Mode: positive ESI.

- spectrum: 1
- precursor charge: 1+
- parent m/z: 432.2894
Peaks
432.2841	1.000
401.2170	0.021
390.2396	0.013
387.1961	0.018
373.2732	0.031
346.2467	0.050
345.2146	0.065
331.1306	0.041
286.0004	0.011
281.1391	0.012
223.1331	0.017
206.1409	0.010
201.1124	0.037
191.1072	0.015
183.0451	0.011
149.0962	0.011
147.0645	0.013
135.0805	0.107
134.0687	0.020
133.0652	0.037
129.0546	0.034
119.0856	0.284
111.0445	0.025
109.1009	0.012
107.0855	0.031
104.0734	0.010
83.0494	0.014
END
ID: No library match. No confident formula. Small ions: 135.0805 C9H11O+, 129.0546 C6H9O3+, 119.0856 C9H11+, 111.0445 C6H7O2+, 107.0855 C8H11+. RT 302 s.

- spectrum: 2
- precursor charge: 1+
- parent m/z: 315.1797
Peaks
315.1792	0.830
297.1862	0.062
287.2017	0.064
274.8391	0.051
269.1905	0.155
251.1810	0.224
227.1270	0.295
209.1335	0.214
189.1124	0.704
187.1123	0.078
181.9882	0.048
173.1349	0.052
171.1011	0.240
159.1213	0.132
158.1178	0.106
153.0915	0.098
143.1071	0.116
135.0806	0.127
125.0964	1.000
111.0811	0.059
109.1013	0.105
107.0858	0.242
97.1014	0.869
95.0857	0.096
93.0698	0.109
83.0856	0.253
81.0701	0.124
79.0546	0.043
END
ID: Tentative composition C16H27O6+. (p = 0.78). RT 229 s.
Peaks: 315.1792: C16H27O6+ (precursor); 189.1124: C9H17O4+; 187.1123: C13H15O+; 171.1011: C9H15O3+; 153.0915: C9H13O2+; 143.1071: C8H15O2+; 135.0806: C9H11O+; 125.0964: C8H13O+; 111.0811: C7H11O+; 109.1013: C8H13+; 107.0858: C8H11+; 97.1014: C7H13+; 95.0857: C7H11+; 93.0698: C7H9+; 83.0856: C6H11+; 81.0701: C6H9+; 79.0546: C6H7+

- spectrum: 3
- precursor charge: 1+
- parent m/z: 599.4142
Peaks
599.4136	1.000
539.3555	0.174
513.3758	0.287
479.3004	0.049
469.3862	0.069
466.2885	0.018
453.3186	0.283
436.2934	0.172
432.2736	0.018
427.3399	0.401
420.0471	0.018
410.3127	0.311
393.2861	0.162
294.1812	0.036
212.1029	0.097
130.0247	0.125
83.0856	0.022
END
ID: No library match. No confident formula. Small ions: 83.0856 C6H11+. RT 249 s.

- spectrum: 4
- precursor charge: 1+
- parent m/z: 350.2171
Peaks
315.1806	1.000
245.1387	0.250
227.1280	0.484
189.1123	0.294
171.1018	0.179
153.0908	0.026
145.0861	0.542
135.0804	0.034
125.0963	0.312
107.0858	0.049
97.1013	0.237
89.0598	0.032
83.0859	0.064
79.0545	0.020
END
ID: Tentative composition C16H32NO7+. RT 229 s.
Peaks: 315.1806: C16H27O6+; 245.1387: C12H21O5+; 189.1123: C9H17O4+; 171.1018: C9H15O3+; 145.0861: C7H13O3+; 125.0963: C8H13O+; 107.0858: C8H11+; 97.1013: C7H13+; 83.0859: C6H11+

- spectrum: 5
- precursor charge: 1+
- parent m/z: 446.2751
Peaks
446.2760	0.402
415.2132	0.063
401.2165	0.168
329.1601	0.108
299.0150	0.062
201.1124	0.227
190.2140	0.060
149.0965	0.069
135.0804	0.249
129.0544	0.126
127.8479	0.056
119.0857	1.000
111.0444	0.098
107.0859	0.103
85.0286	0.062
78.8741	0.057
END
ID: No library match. Formula candidates: C22H40NO8+ 0.74. If C22H40NO8+: fragments: 401.2165 C20H33O8+, 329.1601 C16H25O7+, 201.1124 C10H17O4+, 149.0965 C10H13O+, 135.0804 C9H11O+, 129.0544 C6H9O3+, 119.0857 C9H11+, 111.0444 C6H7O2+, 107.0859 C8H11+, 85.0286 C4H5O2+. Mass differences fit C2H7N to 401.2165. RT 305 s.

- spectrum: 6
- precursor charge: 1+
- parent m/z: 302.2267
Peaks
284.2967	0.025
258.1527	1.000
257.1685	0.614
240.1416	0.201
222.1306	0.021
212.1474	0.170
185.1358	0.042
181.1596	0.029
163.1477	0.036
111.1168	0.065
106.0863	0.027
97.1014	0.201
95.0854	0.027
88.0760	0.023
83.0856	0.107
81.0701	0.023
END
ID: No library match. No confident formula. Mass differences fit C2H7N to 257.1685. Small ions: 111.1168 C8H15+, 97.1014 C7H13+, 83.0856 C6H11+. RT 293 s.

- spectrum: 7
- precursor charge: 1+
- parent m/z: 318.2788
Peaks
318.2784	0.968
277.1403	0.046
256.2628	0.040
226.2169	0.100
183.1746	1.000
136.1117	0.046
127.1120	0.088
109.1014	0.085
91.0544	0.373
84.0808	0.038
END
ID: C21H36NO+; most likely C21H36NO as [M]+. No structure assigned. Class: Benzene and substituted derivatives. (p = 0.79). RT 255 s.
Peaks: 318.2784: C21H36NO+ (precursor); 226.2169: C14H28NO+; 183.1746: C12H23O+; 136.1117: C9H14N+; 127.1120: C8H15O+; 109.1014: C8H13+; 91.0544: C7H7+
Chance of each structure for C21H36NO [M]+: CCCCCCCC(=O)CCCC[N+](C)(C)Cc1ccccc1 (in silico): 19%; something else: 81%

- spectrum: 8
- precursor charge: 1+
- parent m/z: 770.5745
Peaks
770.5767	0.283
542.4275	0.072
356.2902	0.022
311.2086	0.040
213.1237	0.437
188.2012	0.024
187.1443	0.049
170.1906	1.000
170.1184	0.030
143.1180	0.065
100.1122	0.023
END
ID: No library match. No confident formula. Small ions: 170.1906 C11H24N+, 143.1180 C7H15N2O+. RT 304 s.

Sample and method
Organism: Mus musculus
Acquired on: Q Exactive
This injection: material: feces
Study: IHCair BSH mouse fecal QE
Keywords: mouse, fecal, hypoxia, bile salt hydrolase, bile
